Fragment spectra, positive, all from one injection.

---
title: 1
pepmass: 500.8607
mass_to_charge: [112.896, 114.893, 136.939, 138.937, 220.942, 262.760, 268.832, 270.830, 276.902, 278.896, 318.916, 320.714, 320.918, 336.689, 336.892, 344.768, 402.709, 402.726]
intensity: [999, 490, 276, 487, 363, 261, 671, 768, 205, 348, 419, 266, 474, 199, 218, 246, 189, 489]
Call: Reads as inorganic or metal-containing ion. (p = 0.80). Retention time: 24 s.

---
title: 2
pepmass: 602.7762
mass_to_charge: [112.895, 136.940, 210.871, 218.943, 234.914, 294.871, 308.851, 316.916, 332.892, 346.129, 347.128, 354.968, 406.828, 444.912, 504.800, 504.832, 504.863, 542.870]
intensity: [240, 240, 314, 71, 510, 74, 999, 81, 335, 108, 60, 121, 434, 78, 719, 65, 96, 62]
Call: Reads as inorganic or metal-containing ion. (p = 0.80). Retention time: 26 s.

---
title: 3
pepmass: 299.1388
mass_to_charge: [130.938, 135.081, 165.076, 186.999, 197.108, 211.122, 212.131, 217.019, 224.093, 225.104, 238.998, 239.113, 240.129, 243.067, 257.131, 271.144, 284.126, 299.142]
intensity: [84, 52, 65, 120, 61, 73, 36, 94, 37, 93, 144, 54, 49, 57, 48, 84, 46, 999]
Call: Mass differences fit CO to 271.144, C2H2O to 257.131. Ion formula probably C17H19N2O3+. This scan alone may not settle the call. Retention time: 28 s.

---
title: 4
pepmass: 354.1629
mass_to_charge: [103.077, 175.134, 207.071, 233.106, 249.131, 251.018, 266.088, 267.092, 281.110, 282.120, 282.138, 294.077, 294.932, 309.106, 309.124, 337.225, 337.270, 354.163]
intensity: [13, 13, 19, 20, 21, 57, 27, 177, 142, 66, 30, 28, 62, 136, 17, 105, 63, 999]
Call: Mass differences fit C2H7N to 309.106. Retention time: 33 s.

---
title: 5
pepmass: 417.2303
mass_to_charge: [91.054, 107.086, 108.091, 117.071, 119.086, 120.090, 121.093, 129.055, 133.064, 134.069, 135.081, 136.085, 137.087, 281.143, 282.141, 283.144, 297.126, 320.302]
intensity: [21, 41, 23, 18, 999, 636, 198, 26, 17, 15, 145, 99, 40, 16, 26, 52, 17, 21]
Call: Fragments with one fitting formula: 119.086 C9H11+. Ranked ion formulas (unconfirmed): C23H34N2O3P+ 0.09. Retention time: 49 s.

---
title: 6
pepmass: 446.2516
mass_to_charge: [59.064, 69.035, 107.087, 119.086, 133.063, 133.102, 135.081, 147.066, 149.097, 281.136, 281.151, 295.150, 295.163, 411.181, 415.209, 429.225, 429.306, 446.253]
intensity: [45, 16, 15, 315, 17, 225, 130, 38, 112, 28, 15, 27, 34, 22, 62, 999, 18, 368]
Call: Mass differences fit NH3 to 429.225. Fragments with one fitting formula: 149.097 C10H13O+, 133.102 C10H13+, 119.086 C9H11+. Ranked ion formulas (unconfirmed): C20H36N3O8+ 0.20. Retention time: 49 s.

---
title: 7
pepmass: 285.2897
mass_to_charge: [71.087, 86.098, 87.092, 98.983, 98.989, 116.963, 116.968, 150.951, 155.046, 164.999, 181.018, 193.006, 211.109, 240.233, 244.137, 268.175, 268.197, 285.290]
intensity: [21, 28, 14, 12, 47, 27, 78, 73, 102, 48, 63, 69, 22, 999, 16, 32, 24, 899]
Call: Mass differences fit C2H7N to 240.233. Ion C17H37N2O+, likely [M+H]+ of C17H36N2O; structure open. (p = 0.76). Retention time: 68 s.
Possible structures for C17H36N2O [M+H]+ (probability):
  N-[3-(Dimethylamino)propyl]dodecanamide, CCCCCCCCCCCC(=O)NCCCN(C)C, p=31%
  N-[2-(dimethylamino)ethyl]tridecanamide, CCCCCCCCCCCCC(=O)NCCN(C)C, p=9%
  other, p=60%

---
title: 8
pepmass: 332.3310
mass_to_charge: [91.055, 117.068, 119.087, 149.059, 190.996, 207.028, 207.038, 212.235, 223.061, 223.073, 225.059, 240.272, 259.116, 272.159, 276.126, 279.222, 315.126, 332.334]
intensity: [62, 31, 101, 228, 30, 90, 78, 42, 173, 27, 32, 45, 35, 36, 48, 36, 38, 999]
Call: Composition C23H42N+; not identified further. This scan alone may not settle the call. Retention time: 74 s.

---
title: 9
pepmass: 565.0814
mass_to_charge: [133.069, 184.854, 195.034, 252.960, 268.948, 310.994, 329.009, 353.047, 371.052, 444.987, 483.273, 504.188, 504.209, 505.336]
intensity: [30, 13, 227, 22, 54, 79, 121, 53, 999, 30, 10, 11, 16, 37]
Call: Ranked ion formulas (unconfirmed): C16H27N2O16P2+ 0.17. Retention time: 80 s.

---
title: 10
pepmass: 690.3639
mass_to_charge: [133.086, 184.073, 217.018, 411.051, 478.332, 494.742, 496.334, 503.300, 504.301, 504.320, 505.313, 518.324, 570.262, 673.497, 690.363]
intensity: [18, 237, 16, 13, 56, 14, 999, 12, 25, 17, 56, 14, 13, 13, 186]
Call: Ranked ion formulas (unconfirmed): C40H52NO9+ 0.12. Retention time: 94 s.

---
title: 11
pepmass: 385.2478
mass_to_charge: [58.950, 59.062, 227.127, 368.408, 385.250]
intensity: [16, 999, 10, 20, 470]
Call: Ion formula probably C23H33N2O3+. Much of the strong signal is not assigned to this ion. Retention time: 97 s.

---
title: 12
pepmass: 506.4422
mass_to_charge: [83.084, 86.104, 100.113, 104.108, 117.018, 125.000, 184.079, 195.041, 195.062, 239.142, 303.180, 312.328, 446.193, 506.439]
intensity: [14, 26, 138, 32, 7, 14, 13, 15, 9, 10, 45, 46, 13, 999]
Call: Fragments with one fitting formula: 104.108 C5H14NO+, 100.113 C6H14N+. Possible markers: 104.108 (choline). Retention time: 110 s.

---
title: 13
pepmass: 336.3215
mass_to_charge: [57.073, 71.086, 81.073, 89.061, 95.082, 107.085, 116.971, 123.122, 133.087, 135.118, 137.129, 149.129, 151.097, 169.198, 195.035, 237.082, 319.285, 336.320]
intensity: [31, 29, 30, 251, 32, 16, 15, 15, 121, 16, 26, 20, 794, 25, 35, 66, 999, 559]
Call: Fragments with one fitting formula: 133.087 C6H13O3+, 89.061 C4H9O2+. Possible markers: 89.061 (polyethylene glycol unit). Retention time: 120 s.

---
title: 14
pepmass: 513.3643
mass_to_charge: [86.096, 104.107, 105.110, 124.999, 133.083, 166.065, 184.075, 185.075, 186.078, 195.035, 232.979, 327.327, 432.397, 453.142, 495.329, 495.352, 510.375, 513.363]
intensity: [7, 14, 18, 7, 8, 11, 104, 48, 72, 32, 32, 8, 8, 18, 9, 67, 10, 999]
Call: Fragments with one fitting formula: 104.107 C5H14NO+, 86.096 C5H12N+. Retention time: 123 s.

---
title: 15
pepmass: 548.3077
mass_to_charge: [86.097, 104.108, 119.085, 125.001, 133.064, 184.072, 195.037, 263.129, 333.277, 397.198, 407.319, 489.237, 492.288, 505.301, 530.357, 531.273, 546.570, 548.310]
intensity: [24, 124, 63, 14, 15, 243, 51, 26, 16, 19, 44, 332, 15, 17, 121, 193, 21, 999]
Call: Mass differences fit C3H9N to 489.237. Fragments with one fitting formula: 104.108 C5H14NO+, 86.097 C5H12N+. Possible markers: 104.108 (choline). Retention time: 123 s.

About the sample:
Species: Homo sapiens
Sample: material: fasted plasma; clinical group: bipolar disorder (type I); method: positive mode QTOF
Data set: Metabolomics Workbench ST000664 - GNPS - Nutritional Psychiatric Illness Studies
